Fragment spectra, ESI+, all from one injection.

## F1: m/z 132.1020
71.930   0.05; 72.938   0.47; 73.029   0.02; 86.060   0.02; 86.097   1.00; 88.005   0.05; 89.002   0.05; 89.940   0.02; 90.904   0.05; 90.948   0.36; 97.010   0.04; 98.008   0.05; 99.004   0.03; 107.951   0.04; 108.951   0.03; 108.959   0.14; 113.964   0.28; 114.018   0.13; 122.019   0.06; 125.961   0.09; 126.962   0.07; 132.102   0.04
[M+H]+ of C6H13NO2; a weak lead is Leucine, CC(C)CC(N)C(=O)O or something close to it. Much of the strong signal is not assigned to this ion. It comes off at 7.1 min.

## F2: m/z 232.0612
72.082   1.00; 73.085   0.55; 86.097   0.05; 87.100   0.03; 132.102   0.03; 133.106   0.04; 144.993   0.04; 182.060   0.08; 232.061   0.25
Likely 3[N-Morpholino]propane sulfonic acid, O=S(=O)(O)CCCN1CCOCC1 (C7H15NO4S, [M+Na]+). A better scan would help confirm this. (p = 0.81). It comes off at 6.8 min.
Possible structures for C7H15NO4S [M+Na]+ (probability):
  3[N-Morpholino]propane sulfonic acid, O=S(=O)(O)CCCN1CCOCC1, p=81%
  other, p=19%
Assigned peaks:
  m/z 72.082 C4H10N+
  m/z 86.097 C5H12N+
  m/z 232.061 precursor

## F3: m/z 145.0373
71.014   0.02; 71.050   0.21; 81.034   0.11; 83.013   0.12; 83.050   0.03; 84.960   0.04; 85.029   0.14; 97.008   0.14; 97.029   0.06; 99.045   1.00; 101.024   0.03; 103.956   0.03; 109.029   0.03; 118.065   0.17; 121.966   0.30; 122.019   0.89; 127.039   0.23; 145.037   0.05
Composition C6H6N2NaO+; not identified further. This ion alone may not settle the call. Much of the strong signal is not assigned to this ion. It comes off at 7.0 min.

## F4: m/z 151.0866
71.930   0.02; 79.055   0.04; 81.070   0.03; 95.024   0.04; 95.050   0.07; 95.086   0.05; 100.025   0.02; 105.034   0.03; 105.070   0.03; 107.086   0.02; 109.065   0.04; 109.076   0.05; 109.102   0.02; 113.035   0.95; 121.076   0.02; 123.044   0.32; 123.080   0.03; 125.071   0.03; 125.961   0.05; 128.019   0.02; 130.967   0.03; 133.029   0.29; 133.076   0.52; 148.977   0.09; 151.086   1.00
Composition C8H11N2O+; not identified further. It comes off at 6.9 min.

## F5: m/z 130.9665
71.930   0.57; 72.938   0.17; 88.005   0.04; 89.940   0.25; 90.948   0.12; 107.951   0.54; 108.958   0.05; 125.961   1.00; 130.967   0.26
Reads as inorganic or metal-containing ion. (p = 0.80). It comes off at 6.9 min.

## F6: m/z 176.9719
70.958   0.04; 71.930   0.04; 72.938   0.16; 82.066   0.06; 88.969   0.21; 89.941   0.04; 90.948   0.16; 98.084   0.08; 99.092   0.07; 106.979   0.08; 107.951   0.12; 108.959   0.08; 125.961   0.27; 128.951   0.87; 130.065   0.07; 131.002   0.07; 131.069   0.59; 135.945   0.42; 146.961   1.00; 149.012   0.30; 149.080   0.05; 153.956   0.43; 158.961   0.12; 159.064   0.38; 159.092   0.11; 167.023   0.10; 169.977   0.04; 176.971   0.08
Reads as inorganic or metal-containing ion. (p = 0.80). It comes off at 7.0 min.

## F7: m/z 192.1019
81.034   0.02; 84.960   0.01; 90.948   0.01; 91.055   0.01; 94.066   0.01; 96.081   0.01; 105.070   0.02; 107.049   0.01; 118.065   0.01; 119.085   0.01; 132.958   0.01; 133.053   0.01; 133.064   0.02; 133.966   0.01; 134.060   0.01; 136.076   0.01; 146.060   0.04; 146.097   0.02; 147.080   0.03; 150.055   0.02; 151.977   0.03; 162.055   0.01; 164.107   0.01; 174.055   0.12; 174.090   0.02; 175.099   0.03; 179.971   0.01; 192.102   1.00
Composition C11H14NO2+; not identified further. (p = 0.98). It comes off at 7.0 min.
Assigned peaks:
  m/z 81.034 C5H5O+
  m/z 91.055 C7H7+
  m/z 94.066 C6H8N+
  m/z 96.081 C6H10N+
  m/z 105.070 C8H9+
  m/z 107.049 C7H7O+
  m/z 118.065 C8H8N+
  m/z 119.085 C9H11+
  m/z 133.064 C9H9O+
  m/z 134.060 C8H8NO+
  m/z 136.076 C8H10NO+
  m/z 146.060 C9H8NO+
  m/z 146.097 C10H12N+
  m/z 147.080 C10H11O+
  m/z 150.055 C8H8NO2+
  m/z 162.055 C9H8NO2+
  m/z 164.107 C10H14NO+
  m/z 175.099 C11H13NO+•
  m/z 192.102 precursor

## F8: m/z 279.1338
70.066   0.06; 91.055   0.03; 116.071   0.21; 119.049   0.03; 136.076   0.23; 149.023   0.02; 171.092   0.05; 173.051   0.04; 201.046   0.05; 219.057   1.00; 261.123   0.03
Tentative composition C14H19N2O4+. It comes off at 7.1 min.

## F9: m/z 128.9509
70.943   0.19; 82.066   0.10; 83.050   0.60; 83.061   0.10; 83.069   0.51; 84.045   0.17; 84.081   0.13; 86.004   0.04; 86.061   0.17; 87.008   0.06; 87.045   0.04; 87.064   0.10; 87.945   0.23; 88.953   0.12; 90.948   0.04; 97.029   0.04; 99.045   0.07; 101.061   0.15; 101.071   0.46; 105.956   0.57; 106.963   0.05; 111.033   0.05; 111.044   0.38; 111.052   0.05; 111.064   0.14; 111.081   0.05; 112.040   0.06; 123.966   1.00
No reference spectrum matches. Formula: undetermined. It comes off at 6.9 min.

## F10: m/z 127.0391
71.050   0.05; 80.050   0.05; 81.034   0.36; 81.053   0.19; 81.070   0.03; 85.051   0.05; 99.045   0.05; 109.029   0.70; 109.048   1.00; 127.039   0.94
Composition C6H7O3+; not identified further. It comes off at 6.8 min.

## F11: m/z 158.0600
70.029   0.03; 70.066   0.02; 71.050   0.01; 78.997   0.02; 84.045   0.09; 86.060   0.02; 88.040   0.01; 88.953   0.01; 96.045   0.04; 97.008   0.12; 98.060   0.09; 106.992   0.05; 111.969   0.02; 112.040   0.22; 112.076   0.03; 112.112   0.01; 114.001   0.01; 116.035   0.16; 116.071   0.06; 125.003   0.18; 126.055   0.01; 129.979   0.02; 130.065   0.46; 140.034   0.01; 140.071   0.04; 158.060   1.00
Tentative composition C10H8NO+. It comes off at 7.0 min.

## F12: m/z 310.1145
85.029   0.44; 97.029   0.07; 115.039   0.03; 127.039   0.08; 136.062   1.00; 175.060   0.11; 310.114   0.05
[M+H]+ of C12H15N5O5; a weak lead is CC(=O)OC1C(CO)OC(n2cnc3c(N)ncnc32)C1O or something close to it. Class: Purine nucleosides. (p = 0.51). It comes off at 6.9 min.
Possible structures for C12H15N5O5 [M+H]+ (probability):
  CC(=O)OC1C(O)C(CO)OC1n1cnc2c(N)ncnc21, p=24%
  CC(=O)OC1C(CO)OC(n2cnc3c(N)ncnc32)C1O, p=16%
  other, p=60%
Assigned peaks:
  m/z 85.029 C4H5O2+
  m/z 97.029 C5H5O2+
  m/z 127.039 C6H7O3+
  m/z 136.062 C5H6N5+
  m/z 175.060 C7H11O5+
  m/z 310.114 precursor

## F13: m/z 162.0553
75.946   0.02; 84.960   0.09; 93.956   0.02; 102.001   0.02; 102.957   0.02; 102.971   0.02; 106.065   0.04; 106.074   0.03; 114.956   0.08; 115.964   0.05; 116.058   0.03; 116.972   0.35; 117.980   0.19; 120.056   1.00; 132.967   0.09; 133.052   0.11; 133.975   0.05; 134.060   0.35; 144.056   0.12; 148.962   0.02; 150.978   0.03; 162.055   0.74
Tentative composition C9H8NO2+. A better scan would help confirm this. It comes off at 7.0 min.

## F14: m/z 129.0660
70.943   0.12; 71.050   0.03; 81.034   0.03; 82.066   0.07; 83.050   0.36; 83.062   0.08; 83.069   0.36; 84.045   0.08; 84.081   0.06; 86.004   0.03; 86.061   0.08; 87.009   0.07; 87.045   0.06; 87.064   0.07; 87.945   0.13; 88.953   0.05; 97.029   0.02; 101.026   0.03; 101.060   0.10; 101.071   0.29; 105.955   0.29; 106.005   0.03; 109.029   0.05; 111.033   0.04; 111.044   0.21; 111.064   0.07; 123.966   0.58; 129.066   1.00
Likely formula C5H8N2O2 ([M+H]+, ion C5H9N2O2+). It comes off at 6.9 min.

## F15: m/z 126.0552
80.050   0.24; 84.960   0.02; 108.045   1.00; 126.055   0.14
Likely formula C6H7NO2 ([M+H]+, ion C6H8NO2+). (p = 0.78). It comes off at 6.9 min.
Assigned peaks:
  m/z 80.050 C5H6N+
  m/z 108.045 C6H6NO+
  m/z 126.055 precursor

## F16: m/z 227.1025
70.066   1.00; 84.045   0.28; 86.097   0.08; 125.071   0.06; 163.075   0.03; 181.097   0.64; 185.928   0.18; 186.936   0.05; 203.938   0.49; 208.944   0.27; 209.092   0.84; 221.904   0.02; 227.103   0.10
[M+H]+ of C10H14N2O4; a weak lead is Cyclo(Pro-Glu), O=C(O)CCC1NC(=O)C2CCCN2C1=O or something close to it. Class: Carboxylic acids and derivatives. (p = 0.56). It comes off at 7.0 min.
Possible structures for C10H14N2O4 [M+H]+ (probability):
  Cyclo(Pro-Glu), O=C(O)CCC1NC(=O)C2CCCN2C1=O, p=56%
  PyroGlu-Pro, O=C1CCC(C(=O)N2CCCC2C(=O)O)N1, p=4%
  O=C(O)C1CCC(=O)N1C(=O)C1CCCN1, p=3%
  other, p=37%
Assigned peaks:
  m/z 70.066 C4H8N+
  m/z 84.045 C4H6NO+
  m/z 86.097 C5H12N+
  m/z 125.071 C6H9N2O+
  m/z 181.097 C9H13N2O2+
  m/z 209.092 C10H13N2O3+
  m/z 227.103 precursor

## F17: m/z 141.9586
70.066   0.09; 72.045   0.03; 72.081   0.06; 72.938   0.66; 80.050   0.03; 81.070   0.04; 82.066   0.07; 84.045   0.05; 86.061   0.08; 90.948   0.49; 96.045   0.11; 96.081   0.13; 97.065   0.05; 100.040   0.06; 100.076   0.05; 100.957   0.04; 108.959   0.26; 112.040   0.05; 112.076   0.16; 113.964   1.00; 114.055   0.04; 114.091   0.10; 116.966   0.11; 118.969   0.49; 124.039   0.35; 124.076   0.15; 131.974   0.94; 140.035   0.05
Reads as inorganic or metal-containing ion. (p = 0.80). It comes off at 7.0 min.

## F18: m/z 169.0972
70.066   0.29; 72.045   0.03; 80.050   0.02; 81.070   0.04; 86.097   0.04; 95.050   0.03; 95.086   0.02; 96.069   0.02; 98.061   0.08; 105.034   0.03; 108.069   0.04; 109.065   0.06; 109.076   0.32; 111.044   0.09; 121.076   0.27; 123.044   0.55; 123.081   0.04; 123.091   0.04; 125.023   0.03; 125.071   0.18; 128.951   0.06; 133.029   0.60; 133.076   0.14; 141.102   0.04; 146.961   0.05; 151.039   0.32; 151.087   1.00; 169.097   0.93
Likely formula C8H12N2O2 ([M+H]+, ion C8H13N2O2+). (p = 0.81). It comes off at 7.0 min.
Assigned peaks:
  m/z 70.066 C4H8N+
  m/z 86.097 C5H12N+
  m/z 98.061 C5H8NO+
  m/z 109.065 C7H9O+
  m/z 109.076 C6H9N2+
  m/z 111.044 C6H7O2+
  m/z 121.076 C7H9N2+
  m/z 123.044 C7H7O2+
  m/z 123.091 C7H11N2+
  m/z 125.071 C6H9N2O+
  m/z 133.076 C8H9N2+
  m/z 151.087 C8H11N2O+
  m/z 169.097 precursor

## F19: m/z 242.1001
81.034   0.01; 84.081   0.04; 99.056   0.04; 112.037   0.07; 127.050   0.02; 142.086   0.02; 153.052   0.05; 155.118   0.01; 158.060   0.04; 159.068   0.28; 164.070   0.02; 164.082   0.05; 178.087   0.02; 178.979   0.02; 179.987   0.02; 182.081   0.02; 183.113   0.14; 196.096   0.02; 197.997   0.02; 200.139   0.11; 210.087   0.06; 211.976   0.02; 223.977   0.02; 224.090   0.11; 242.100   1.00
Composition C9H17NNaO5+; not identified further. A better scan would help confirm this. It comes off at 6.9 min.

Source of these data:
Acquired on: Q Exactive
Sample metadata: medium: MYM; run type: medium control; extract: methanol
Data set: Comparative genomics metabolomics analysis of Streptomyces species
